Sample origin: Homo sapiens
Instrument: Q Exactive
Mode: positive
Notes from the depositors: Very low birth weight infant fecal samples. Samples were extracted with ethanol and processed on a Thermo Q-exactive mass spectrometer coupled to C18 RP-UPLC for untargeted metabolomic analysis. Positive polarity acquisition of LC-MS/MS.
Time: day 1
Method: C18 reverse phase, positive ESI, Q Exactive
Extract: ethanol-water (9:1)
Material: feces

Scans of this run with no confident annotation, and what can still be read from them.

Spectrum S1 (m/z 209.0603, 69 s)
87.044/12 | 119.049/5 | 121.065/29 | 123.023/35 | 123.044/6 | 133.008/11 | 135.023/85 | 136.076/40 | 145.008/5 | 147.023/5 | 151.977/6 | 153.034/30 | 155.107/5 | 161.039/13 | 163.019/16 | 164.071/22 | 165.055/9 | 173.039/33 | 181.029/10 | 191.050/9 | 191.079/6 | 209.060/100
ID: Neutral losses: H2O to 191.050, C2H4 to 181.029, 2 H2O to 173.039, C2H6O to 163.019. Fragments with one fitting formula: 87.044 C4H7O2+. No confident formula. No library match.

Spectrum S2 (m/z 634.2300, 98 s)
126.055/10 = C6H8NO2+ | 137.061/2 | 138.055/5 = C7H8NO2+ | 148.004/100 | 149.999/3 | 186.077/4 | 204.088/4 | 328.842/2 | 384.411/2 | 393.241/5 | 410.241/3 | 411.252/11 | 450.365/2 | 482.230/4 | 500.242/2 | 518.256/11
ID: Ion C26H45NNaO11S2+, likely [M+Na]+ of C26H45NO11S2; structure open. Another ion of the same compound would help confirm this.

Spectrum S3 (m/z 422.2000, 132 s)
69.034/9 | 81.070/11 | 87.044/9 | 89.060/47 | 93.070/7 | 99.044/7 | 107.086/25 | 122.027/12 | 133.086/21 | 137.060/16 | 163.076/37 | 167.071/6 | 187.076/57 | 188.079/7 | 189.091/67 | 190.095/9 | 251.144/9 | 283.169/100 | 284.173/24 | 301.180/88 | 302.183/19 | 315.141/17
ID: Fragments with one fitting formula: 107.086 C8H11+, 93.070 C7H9+, 89.060 C4H9O2+, 87.044 C4H7O2+, 81.070 C6H9+. Possible markers: 89.060 (polyethylene glycol unit). No confident formula. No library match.
